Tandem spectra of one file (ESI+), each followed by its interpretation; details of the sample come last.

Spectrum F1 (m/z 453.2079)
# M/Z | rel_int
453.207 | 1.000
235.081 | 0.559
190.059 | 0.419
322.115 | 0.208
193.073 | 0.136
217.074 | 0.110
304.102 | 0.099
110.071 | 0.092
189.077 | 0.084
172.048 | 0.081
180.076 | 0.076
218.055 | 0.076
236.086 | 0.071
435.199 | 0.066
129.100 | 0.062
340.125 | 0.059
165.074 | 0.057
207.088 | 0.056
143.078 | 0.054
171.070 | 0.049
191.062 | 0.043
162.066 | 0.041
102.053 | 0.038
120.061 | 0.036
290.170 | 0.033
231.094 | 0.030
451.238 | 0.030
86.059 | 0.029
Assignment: Low-mass fragments fit 86.059 C4H8NO+. RT 0.8 min.

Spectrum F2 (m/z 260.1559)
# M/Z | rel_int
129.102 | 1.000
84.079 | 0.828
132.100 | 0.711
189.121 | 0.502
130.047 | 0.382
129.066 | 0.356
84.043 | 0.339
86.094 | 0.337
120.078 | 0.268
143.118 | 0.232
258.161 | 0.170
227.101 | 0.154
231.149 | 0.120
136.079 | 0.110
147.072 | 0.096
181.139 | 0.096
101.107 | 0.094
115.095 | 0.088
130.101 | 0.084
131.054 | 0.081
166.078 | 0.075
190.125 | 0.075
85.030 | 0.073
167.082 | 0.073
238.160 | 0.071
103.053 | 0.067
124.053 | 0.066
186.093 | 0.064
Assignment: Low-mass fragments fit 143.118 C7H15N2O+, 101.107 C5H13N2+. RT 0.8 min.

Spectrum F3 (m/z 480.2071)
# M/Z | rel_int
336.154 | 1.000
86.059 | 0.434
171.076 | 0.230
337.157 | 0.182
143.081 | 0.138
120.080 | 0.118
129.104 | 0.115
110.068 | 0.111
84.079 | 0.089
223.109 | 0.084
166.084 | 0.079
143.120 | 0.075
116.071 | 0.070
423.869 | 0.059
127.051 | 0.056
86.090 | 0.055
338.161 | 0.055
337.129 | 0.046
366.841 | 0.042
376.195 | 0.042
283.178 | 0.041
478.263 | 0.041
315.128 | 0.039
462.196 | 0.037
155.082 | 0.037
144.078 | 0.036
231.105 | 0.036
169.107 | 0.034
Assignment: Low-mass fragments fit 143.081 C6H11N2O2+, 116.071 C5H10NO2+, 86.059 C4H8NO+, 84.079 C5H10N+. RT 1.3 min.

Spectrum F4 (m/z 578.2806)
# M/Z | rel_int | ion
300.154 | 1.000 | C13H22N3O5+
229.117 | 0.640 | C10H17N2O4+
136.074 | 0.591 | 
435.221 | 0.558 | C21H31N4O6+ loss of C6H9NO3
463.218 | 0.440 | C22H31N4O7+ loss of C5H9NO2
201.122 | 0.383 | C9H17N2O3+
86.095 | 0.377 | C5H12N+
116.069 | 0.291 | 
279.132 | 0.242 | C14H19N2O4+
301.156 | 0.133 | 
436.226 | 0.112 | 
464.219 | 0.112 | 
350.133 | 0.108 | C16H20N3O6+
578.280 | 0.098 | C27H40N5O9+ precursor
183.110 | 0.078 | 
417.210 | 0.074 | 
119.048 | 0.073 | 
207.110 | 0.073 | 
230.118 | 0.069 | 
137.077 | 0.068 | 
286.174 | 0.066 | C13H24N3O4+
575.284 | 0.055 | 
159.076 | 0.054 | C6H11N2O3+
155.079 | 0.052 | 
330.201 | 0.052 | C15H28N3O5+
496.759 | 0.050 | 
229.151 | 0.046 | 
86.059 | 0.043 | C4H8NO+
Assignment: [M+H]+ of C27H39N5O9; a weak lead is CC(C)CC(NC(=O)C(CC(=O)O)NC(=O)C(N)Cc1ccc(O)cc1)C(=O)NC(C)C(=O)N1CCCC1C(=O)O or something close to it. RT 2.4 min.

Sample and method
Species named by the depositors: Homo sapiens
MS platform: maXis
Preparation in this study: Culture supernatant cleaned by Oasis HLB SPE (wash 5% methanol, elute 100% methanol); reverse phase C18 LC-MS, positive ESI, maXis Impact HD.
Run details: extract: SPE, 100% methanol elution; material: culture supernatant; setting: anaerobic; strain: Clostridium cadaveris CC44 001G; method: C18 reverse phase, positive ESI, maXis Impact HD; medium: brain heart infusion broth
Title: HMP cultures full set
